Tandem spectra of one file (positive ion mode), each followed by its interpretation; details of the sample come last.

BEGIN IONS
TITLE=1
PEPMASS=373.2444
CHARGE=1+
70.0659 140 C4H8N+
83.0610 73 C4H7N2+
84.0451 102 C4H6NO+
84.0815 115 C5H10N+
86.0970 999 C5H12N+
116.0710 102 C5H10NO2+
129.0661 79 C5H9N2O2+
132.1022 395 C6H14NO2+
141.0661 56 C6H9N2O2+
143.1182 81 C7H15N2O+
157.1338 284 C8H17N2O+
187.0870 60 C11H11N2O+
196.1449 490 C10H18N3O+
197.1289 413 C10H17N2O2+
214.1555 181 C10H20N3O2+
215.1396 64 C10H19N2O3+
224.1398 160 C11H18N3O2+
355.2321 73
END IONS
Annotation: Tentatively Gln-Leu-Ile, CCC(C)C(NC(=O)C(CC(C)C)NC(=O)C(N)CCC(N)=O)C(=O)O or a related isomer (C17H32N4O5, [M+H]+). Class: Carboxylic acids and derivatives. Retention time: 542 s.

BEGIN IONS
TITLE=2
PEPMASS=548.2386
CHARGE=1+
70.0658 999 C4H8N+
72.0815 28
86.0970 102 C5H12N+
120.0659 21
127.0868 71 C6H11N2O+
155.0815 433 C7H11N2O2+
159.0766 187 C6H11N2O3+
162.0220 63
173.0922 32
177.0872 43 C6H13N2O4+
187.1080 21
229.1004 30
229.1544 17
247.1112 198 C10H19N2O3S+
256.1292 422
269.0595 17
274.1399 439
275.1068 16
END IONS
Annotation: Tentative composition C22H38N5O9S+. Retention time: 548 s.

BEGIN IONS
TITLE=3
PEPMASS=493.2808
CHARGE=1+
70.0658 156 C4H8N+
84.0814 89 C5H10N+
86.0970 221 C5H12N+
98.0969 195 C6H12N+
100.0761 107 C5H10NO+
120.0810 103 C8H10N+
129.1388 104 C7H17N2+
155.1179 317 C8H15N2O+
185.0922 81 C8H13N2O3+
214.1915 182 C11H24N3O+
229.2023 335 C11H25N4O+
251.0704 209 C16H11O3+
265.0859 620
322.1441 94 C20H20NO3+
450.2394 111 C26H32N3O4+ (loss of C2H5N)
464.2552 205 C27H34N3O4+ (loss of CH3N)
476.2551 110 C28H34N3O4+ (loss of NH3)
493.2812 999 precursor
END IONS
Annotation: Tentatively O=C1C2c3cc(ccc3OC2c2ccc(O)cc2)C2CC(O)=NCCCN1CCCCNCCCN2 or a related isomer (C28H36N4O4, [M+H]+). Retention time: 546 s.
Possible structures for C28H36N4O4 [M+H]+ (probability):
- O=C1C2c3cc(ccc3OC2c2ccc(O)cc2)C2CC(O)=NCCCN1CCCCNCCCN2 0.35
- O=C1CC2NCCCNCCCCN(CCCN1)C(=O)C=Cc1ccc(O)c(c1)Oc1ccc2cc1 0.12
- O=C1CC2NCCCNCCCCN(CCCN1)C(=O)C1c3c(cccc32)OC1c1ccc(O)cc1 0.11
- O=C1CC2NCCCCNCCCN(CCCN1)C(=O)C1c3cc2ccc3OC1c1ccc(O)cc1 0.06
- other 0.36

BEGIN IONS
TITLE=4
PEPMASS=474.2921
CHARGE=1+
70.0659 268 C4H8N+
72.0815 202 C4H10N+
86.0970 999 C5H12N+
118.0866 104 C5H12NO2+
139.0867 139 C7H11N2O+
157.0973 517 C7H13N2O2+
157.1336 460 C8H17N2O+
159.1129 96 C7H15N2O2+
171.1130 84 C8H15N2O2+
185.1287 223 C9H17N2O2+
201.1237 227 C9H17N2O3+
205.1185 451 C8H17N2O4+
217.0821 87 C8H13N2O5+
225.1598 291 C12H21N2O2+
231.0977 102 C9H15N2O5+
245.0769 109 C9H13N2O6+
253.1547 100 C13H21N2O3+
270.1814 139 C13H24N3O3+
END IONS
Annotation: C21H40N5O7+; most likely C21H39N5O7 as [M+H]+. No structure assigned. Retention time: 542 s.

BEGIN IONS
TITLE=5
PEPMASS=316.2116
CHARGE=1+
60.0816 83 C3H10N+
67.0550 18
70.0659 12
84.0814 16
85.0290 150 C4H5O2+
86.0970 131 C5H12N+
109.0722 14
109.1015 999 C8H13+
132.1022 12
137.0962 138 C9H13O+
144.1021 32
155.1067 207 C9H15O2+
157.1336 112
173.1176 19
185.1288 16
257.1385 37
298.1762 15
316.2133 272 precursor
END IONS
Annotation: A weak lead: CAR 9:1;O, C16H29NO5, [M+H]+. Retention time: 544 s.

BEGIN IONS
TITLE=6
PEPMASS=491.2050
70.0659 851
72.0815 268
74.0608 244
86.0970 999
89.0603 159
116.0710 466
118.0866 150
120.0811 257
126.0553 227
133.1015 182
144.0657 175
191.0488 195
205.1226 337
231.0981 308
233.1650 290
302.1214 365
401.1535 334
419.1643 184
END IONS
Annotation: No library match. No formula scored well. Low-mass fragments fit 144.0657 C6H10NO3+, 133.1015 C10H13+, 120.0811 C8H10N+, 118.0866 C5H12NO2+, 116.0710 C5H10NO2+, 89.0603 C4H9O2+, 86.0970 C5H12N+, 74.0608 C3H8NO+, 72.0815 C4H10N+, 70.0659 C4H8N+. Retention time: 542 s.

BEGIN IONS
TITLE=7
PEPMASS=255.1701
69.0707 93 C5H9+
70.0660 138 C4H8N+
72.0816 73 C4H10N+
81.0342 73 C5H5O+
81.0706 112 C6H9+
83.0862 66 C6H11+
84.0814 218 C5H10N+
86.0971 85 C5H12N+
99.0810 72 C6H11O+
107.0860 70 C8H11+
111.0811 64 C7H11O+
175.1116 69 C12H15O+ (loss of CH8N2O2)
191.0818 82
193.1227 402 C12H17O2+ (loss of CH6N2O)
211.1333 999 C12H19O3+ (loss of CH4N2)
227.1759 73 C12H23N2O2+ (loss of CO)
237.1453 75
255.1710 751 precursor
END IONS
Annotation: Tentative composition C13H23N2O3+. This scan alone may not settle the call. Retention time: 543 s.

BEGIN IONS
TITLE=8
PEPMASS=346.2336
70.0659 57 C4H8N+
72.0816 23
74.0608 38
84.0814 25
86.0970 212 C5H12N+
87.1003 15
101.0714 73 C4H9N2O+
114.0918 31
116.0710 43 C5H10NO2+
132.1021 25
142.1229 28
143.1181 35
160.1083 14
169.1338 16
187.1443 999 C9H19N2O2+
215.1393 134 C10H19N2O3+
233.1502 21
245.1864 32
END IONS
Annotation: Tentatively Thr-Ile-Leu, CCC(C)C(NC(=O)C(N)C(C)O)C(=O)NC(CC(C)C)C(=O)O or a related isomer (C16H31N3O5, [M+H]+). Class: Polypeptides. Retention time: 544 s.
Possible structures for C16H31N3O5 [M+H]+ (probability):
- Thr-Ile-Leu, CCC(C)C(NC(=O)C(N)C(C)O)C(=O)NC(CC(C)C)C(=O)O 0.07
- Thr-Ile-Ile, CCC(C)C(NC(=O)C(NC(=O)C(N)C(C)O)C(C)CC)C(=O)O 0.05
- Thr-Leu-Leu, CC(C)CC(NC(=O)C(CC(C)C)NC(=O)C(N)C(C)O)C(=O)O 0.05
- Thr-Leu-Ile, CCC(C)C(NC(=O)C(CC(C)C)NC(=O)C(N)C(C)O)C(=O)O 0.04
- other 0.79

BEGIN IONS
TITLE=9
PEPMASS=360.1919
70.0659 999 C4H8N+
84.0814 47 C5H10N+
86.0970 429 C5H12N+
87.1003 44
116.0709 311 C5H10NO2+
120.0810 316 C8H10N+
132.0811 59 C9H10N+
143.1181 45 C7H15N2O+
183.1133 62 C9H15N2O2+
185.1652 41 C10H21N2O+
187.0871 41 C11H11N2O+
200.1397 189 C9H18N3O2+
201.1426 67
213.1235 739 C10H17N2O3+
216.1136 56 C12H14N3O+
217.1337 651 C13H17N2O+
245.1291 215 C14H17N2O2+
360.1907 52 precursor
END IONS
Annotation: Tentatively Phe-Pro-Pro, NC(Cc1ccccc1)C(=O)N1CCCC1C(=O)N1CCCC1C(=O)O or a related isomer (C19H25N3O4, [M+H]+). Class: Polypeptides. Retention time: 547 s.
Possible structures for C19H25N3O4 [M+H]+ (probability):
- Phe-Pro-Pro, NC(Cc1ccccc1)C(=O)N1CCCC1C(=O)N1CCCC1C(=O)O 0.70
- other 0.30

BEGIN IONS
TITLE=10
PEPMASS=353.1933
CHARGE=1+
60.0565 40
70.0660 115 C4H8N+
72.0816 47 C4H10N+
84.0815 127 C5H10N+
86.0971 78 C5H12N+
110.0718 65 C5H8N3+
116.0711 61 C5H10NO2+
120.0812 35
130.0865 37
180.0773 47 C8H10N3O2+
181.0613 52 C8H9N2O3+
205.0725 92 C9H9N4O2+
238.0929 35
240.1095 254 C9H14N5O3+
248.1397 999 C13H18N3O2+
276.1350 73 C14H18N3O3+ (loss of CH7N3O)
294.1454 779 C14H20N3O4+ (loss of CH5N3)
353.1937 466 precursor
END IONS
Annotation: Tentative composition C15H25N6O4+. Retention time: 548 s.

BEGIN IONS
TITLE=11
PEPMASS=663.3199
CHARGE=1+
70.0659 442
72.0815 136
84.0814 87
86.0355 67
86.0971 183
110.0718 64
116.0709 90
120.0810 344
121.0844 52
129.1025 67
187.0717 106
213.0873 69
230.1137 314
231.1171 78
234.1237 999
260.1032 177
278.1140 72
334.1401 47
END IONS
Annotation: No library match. No formula scored well. Low-mass fragments fit 120.0810 C8H10N+, 116.0709 C5H10NO2+, 86.0971 C5H12N+, 84.0814 C5H10N+, 72.0815 C4H10N+, 70.0659 C4H8N+. Retention time: 542 s.

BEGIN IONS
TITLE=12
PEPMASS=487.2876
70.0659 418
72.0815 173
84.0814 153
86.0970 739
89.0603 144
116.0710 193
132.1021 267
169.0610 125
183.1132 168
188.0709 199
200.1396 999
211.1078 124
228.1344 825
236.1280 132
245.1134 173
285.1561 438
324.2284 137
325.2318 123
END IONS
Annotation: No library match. Candidate ion formulas, none certain: C21H39N6O7+, score 0.09. Low-mass fragments fit 169.0610 C7H9N2O3+, 116.0710 C5H10NO2+, 89.0603 C4H9O2+, 86.0970 C5H12N+, 84.0814 C5H10N+, 72.0815 C4H10N+, 70.0659 C4H8N+. Retention time: 542 s.

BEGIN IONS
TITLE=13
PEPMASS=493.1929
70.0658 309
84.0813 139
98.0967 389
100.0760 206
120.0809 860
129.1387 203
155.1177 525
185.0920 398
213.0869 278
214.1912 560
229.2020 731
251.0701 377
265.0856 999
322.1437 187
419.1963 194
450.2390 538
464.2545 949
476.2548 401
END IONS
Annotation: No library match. No formula scored well. Low-mass fragments fit 129.1387 C7H17N2+, 120.0809 C8H10N+, 98.0967 C6H12N+, 84.0813 C5H10N+, 70.0658 C4H8N+. Retention time: 542 s.

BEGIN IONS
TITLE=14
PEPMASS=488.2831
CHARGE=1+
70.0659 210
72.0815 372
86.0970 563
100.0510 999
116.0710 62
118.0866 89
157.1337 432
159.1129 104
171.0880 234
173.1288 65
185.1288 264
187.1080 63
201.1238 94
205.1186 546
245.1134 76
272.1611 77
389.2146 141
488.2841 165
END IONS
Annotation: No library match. No formula scored well. Low-mass fragments fit 171.0880 C6H11N4O2+, 118.0866 C5H12NO2+, 116.0710 C5H10NO2+, 86.0970 C5H12N+, 72.0815 C4H10N+, 70.0659 C4H8N+. Retention time: 544 s.

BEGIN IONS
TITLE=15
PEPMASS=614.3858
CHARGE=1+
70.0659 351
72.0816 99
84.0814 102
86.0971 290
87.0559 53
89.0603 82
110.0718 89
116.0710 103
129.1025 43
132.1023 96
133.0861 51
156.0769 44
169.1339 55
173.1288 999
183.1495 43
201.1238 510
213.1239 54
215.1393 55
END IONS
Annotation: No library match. No formula scored well. Low-mass fragments fit 116.0710 C5H10NO2+, 89.0603 C4H9O2+, 87.0559 C3H7N2O+, 86.0971 C5H12N+, 84.0814 C5H10N+, 72.0816 C4H10N+, 70.0659 C4H8N+. Retention time: 543 s.

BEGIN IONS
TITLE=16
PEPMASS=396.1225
70.0660 433 C4H8N+
72.0816 169 C4H10N+
84.0814 999 C5H10N+
86.0971 365 C5H12N+
110.0718 129 C5H8N3+
116.0710 208 C5H10NO2+
120.0812 175 C8H10N+
121.0845 78
156.0771 235 C6H10N3O2+
201.1239 285 C9H17N2O3+
224.0380 100 C10H10NO3S+
253.0645 81 C11H13N2O3S+
267.0439 85 C11H11N2O4S+
333.0908 224 C16H17N2O4S+ (loss of CH5NO2)
341.1500 125
342.1533 101
378.1129 118 C17H20N3O5S+ (loss of H2O)
396.1200 126 precursor
END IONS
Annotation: C17H22N3O6S+; most likely C17H21N3O6S as [M+H]+. No structure assigned. Retention time: 545 s.

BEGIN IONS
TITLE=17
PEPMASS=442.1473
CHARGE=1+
70.0659 170 C4H8N+
72.0816 65 C4H10N+
84.0815 61 C5H10N+
86.0971 138 C5H12N+
110.0718 38
116.0710 79 C5H10NO2+
120.0448 86 C7H6NO+
120.0811 90 C8H10N+
130.1230 65
176.0569 69
187.1445 37
229.1551 35
254.1504 58
295.0941 999
296.0966 37
313.1049 96 C14H13N6O3+
357.1816 51
358.1844 39
END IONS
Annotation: [M+H]+ of C19H19N7O6; probably folic acid, Nc1nc(=O)c2nc(CNc3ccc(C(=O)NC(CCC(=O)O)C(=O)O)cc3)cnc2[nH]1 or a near isomer. This scan alone may not settle the call. Retention time: 546 s.
Possible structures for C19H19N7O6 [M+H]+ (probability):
- folic acid, Nc1nc(=O)c2nc(CNc3ccc(C(=O)NC(CCC(=O)O)C(=O)O)cc3)cnc2[nH]1 0.23
- other 0.77

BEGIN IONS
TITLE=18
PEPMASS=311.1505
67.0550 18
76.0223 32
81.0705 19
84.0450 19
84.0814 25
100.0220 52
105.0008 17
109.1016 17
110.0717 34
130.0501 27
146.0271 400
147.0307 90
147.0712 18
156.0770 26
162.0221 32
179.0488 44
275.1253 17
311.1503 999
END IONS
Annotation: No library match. No formula scored well. Low-mass fragments fit 84.0814 C5H10N+. Retention time: 549 s.

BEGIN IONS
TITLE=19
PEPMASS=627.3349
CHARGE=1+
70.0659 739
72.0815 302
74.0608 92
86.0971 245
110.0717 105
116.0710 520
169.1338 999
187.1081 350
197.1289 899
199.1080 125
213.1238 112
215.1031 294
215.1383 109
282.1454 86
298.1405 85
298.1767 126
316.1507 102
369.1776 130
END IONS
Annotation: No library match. No formula scored well. Low-mass fragments fit 116.0710 C5H10NO2+, 86.0971 C5H12N+, 74.0608 C3H8NO+, 72.0815 C4H10N+, 70.0659 C4H8N+. Retention time: 545 s.

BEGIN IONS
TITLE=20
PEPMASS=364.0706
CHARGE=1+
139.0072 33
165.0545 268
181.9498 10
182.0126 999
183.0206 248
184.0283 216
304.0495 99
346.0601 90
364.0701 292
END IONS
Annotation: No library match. Candidate ion formulas, none certain: C13H18NO9S+, score 0.81. Top candidate: [M+H]+ of C13H17NO9S. If C13H18NO9S+: fragments: 346.0601 C13H16NO8S+, 304.0495 C11H14NO7S+, 184.0283 C4H10NO5S+, 182.0126 C4H8NO5S+, 165.0545 C9H9O3+. Retention time: 545 s.

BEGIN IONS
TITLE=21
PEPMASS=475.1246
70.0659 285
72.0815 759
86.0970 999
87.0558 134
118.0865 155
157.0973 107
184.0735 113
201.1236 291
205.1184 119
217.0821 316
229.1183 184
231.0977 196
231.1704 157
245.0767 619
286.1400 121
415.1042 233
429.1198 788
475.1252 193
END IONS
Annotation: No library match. Candidate ion formulas, none certain: C24H19N4O7+, score 0.42; C16H23N6O9S+, score 0.28. Losses from the precursor: CH2O2 to 429.1198, C2H4O2 to 415.1042. Low-mass fragments fit 118.0865 C5H12NO2+, 87.0558 C3H7N2O+, 86.0970 C5H12N+, 72.0815 C4H10N+, 70.0659 C4H8N+. Retention time: 544 s.

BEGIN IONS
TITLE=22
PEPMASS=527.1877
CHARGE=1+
70.0660 966 C4H8N+
72.0816 362 C4H10N+
84.0815 394 C5H10N+
85.0291 146 C4H5O2+
86.0971 700 C5H12N+
110.0718 315 C5H8N3+
114.0667 610 C4H8N3O+
116.0710 358 C5H10NO2+
120.0812 162 C8H10N+
129.1027 210 C6H13N2O+
156.0773 234 C6H10N3O2+
215.1396 203 C10H19N2O3+
229.0976 999
257.0926 362
270.1005 321
301.1190 163
329.1140 442
347.1246 284
END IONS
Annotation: Tentative composition C19H35N4O9S2+. This scan alone may not settle the call. Retention time: 543 s.

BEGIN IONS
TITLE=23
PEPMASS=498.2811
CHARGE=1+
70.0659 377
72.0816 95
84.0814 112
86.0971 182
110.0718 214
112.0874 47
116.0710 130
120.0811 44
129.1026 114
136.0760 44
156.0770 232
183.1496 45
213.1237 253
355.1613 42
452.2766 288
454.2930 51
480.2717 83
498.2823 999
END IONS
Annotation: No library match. Candidate ion formulas, none certain: C24H40N3O8+, score 0.66. Top candidate: [M+H]+ of C24H39N3O8. If C24H40N3O8+: peaks explained: 480.2717 C24H38N3O7+, 454.2930 C23H40N3O6+, 452.2766 C23H38N3O6+, 213.1237 C10H17N2O3+, 183.1496 C10H19N2O+, 156.0770 C6H10N3O2+, 136.0760 C8H10NO+, 129.1026 C6H13N2O+, 120.0811 C8H10N+, 116.0710 C5H10NO2+, 112.0874 C5H10N3+, 110.0718 C5H8N3+, 86.0971 C5H12N+, 84.0814 C5H10N+, 72.0816 C4H10N+, 70.0659 C4H8N+. Losses from the precursor: H2O to 480.2717, CO2 to 454.2930, CH2O2 to 452.2766. Retention time: 543 s.

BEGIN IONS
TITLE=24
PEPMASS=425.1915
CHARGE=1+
70.0659 856 C4H8N+
72.0815 326 C4H10N+
84.0814 323 C5H10N+
86.0971 473 C5H12N+
116.0710 727 C5H10NO2+
120.0811 251 C8H10N+
169.1338 393 C9H17N2O+
178.0324 117
183.1495 300 C10H19N2O+
197.1289 642 C10H17N2O2+
198.0918 163 C13H12NO+
211.1445 455 C11H19N2O2+
246.1127 102 C14H16NO3+
263.1394 155 C14H19N2O3+
264.1233 371 C14H18NO4+
341.1501 999 C19H21N2O4+ (loss of CH8O4)
362.2080 175
389.1714 416 C20H25N2O6+ (loss of 2 H2O)
END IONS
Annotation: C20H29N2O8+; most likely C20H28N2O8 as [M+H]+. No structure assigned. Class: Carboxylic acids and derivatives. Retention time: 544 s.
Possible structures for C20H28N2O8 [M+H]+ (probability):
- O=C(CNC(Cc1ccccc1)C(=O)N1CCCC1C(=O)O)C(O)C(O)C(O)CO (in silico) 0.12
- O=C(O)C1CCCN1C(=O)C(Cc1ccccc1)NCC1(O)OC(CO)C(O)C1O (in silico) 0.04
- other 0.84

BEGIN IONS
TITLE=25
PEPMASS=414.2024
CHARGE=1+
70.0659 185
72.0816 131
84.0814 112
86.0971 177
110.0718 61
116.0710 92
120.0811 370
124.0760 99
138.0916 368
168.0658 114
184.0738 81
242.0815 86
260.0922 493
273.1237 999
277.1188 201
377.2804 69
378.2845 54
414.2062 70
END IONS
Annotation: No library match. Candidate ion formulas, none certain: C22H28N3O5+, score 0.87. Top candidate: [M+H]+ of C22H27N3O5. If C22H28N3O5+: assigned ions: 277.1188 C14H17N2O4+, 273.1237 C15H17N2O3+, 260.0922 C14H14NO4+, 242.0815 C14H12NO3+, 168.0658 C8H10NO3+, 138.0916 C8H12NO+, 124.0760 C7H10NO+, 120.0811 C8H10N+, 116.0710 C5H10NO2+, 110.0718 C5H8N3+, 86.0971 C5H12N+, 84.0814 C5H10N+, 72.0816 C4H10N+, 70.0659 C4H8N+. Retention time: 547 s.

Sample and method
Organism: Mus musculus
Mass spectrometer: Q-Exactive
Study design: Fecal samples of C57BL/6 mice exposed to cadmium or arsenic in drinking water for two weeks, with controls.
Medium: drinking water
Material: feces
Time: 2 weeks exposure
Method: nanoLC Q-Exactive positive DDA
Strain: C57BL/6
Data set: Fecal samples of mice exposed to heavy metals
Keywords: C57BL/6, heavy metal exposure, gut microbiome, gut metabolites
